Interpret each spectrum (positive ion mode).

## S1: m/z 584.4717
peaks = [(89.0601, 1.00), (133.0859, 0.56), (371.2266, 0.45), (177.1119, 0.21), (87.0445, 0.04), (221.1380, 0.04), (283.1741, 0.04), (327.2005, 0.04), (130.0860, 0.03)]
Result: Tentatively CCCCCCCCCCCCCCOCCOCCOCCOCCOCCOCCOCCOCCO or a related isomer (C30H62O9, [M+NH4]+). Likely class: Organooxygen compounds. Confidence 0.60. Retention 3.9 min.
Candidates for C30H62O9 [M+NH4]+, with the chance of each: CCCCCCCCCCCCCCOCCOCCOCCOCCOCCOCCOCCOCCO: 60%; other: 40%
Peak assignments: 87.0445: C4H7O2+; 89.0601: C4H9O2+; 221.1380: C10H21O5+; 371.2266: C16H35O9+

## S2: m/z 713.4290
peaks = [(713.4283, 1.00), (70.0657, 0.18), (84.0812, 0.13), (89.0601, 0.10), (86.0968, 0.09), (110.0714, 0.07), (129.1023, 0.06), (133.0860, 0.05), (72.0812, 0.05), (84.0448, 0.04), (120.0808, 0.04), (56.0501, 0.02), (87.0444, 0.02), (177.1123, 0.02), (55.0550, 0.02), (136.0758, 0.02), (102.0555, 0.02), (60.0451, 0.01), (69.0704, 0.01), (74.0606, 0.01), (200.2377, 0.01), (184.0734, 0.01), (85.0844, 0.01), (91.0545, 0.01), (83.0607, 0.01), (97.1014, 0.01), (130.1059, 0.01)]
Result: Small ions: 136.0758 C8H10NO+, 129.1023 C6H13N2O+, 120.0808 C8H10N+, 110.0714 C5H8N3+, 102.0555 C4H8NO2+, 89.0601 C4H9O2+, 87.0444 C4H7O2+, 86.0968 C5H12N+, 84.0812 C5H10N+, 84.0448 C4H6NO+, 74.0606 C3H8NO+, 72.0812 C4H10N+, 70.0657 C4H8N+, 69.0704 C5H9+, 60.0451 C2H6NO+, 56.0501 C3H6N+, 55.0550 C4H7+. Formula: undetermined. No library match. Retention 2.5 min.

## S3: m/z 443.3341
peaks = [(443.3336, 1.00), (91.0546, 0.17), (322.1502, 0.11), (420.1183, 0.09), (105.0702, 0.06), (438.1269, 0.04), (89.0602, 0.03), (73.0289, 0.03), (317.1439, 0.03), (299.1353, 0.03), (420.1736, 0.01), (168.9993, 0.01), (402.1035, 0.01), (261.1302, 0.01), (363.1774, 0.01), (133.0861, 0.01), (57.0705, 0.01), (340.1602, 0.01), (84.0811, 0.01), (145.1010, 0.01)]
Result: Ion C23H48NaO6+, likely [M+Na]+ of C23H48O6; structure open. Likely class: Organooxygen compounds. Another ion of the same compound would help confirm this. Confidence 0.88. Retention 6.0 min.
Peak assignments: 73.0289: C3H5O2+; 91.0546: C7H7+; 105.0702: C8H9+; 261.1302: C10H22NaO6+; 443.3336: C23H48NaO6+ (precursor)

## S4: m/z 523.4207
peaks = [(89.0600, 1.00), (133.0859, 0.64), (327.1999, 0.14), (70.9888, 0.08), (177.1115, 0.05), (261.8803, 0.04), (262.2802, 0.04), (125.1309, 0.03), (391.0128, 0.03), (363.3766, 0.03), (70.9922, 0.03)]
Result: Ion C28H59O8+, likely [M+H]+ of C28H58O8; structure open. This scan alone may not settle the call. Confidence 0.89. Retention 7.4 min.
Candidates for C28H58O8 [M+H]+, with the chance of each: CCCCCCCCCCCCCCOCCOCCOCCOCCOCCOCCOCCO: 32%; CCCCCCCCCCCCC(C)OCCOCCOCCOCCOCCOCCOCCO (in silico): 3%; other: 65%

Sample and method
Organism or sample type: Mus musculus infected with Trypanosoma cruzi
Mass spectrometer: q-exactive plus
Study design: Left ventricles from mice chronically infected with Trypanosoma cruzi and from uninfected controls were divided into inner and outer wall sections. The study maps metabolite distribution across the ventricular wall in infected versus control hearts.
Treatment: Trypanosoma cruzi infection
Health: chronic Chagas disease
Material: left ventricle, inner wall
Data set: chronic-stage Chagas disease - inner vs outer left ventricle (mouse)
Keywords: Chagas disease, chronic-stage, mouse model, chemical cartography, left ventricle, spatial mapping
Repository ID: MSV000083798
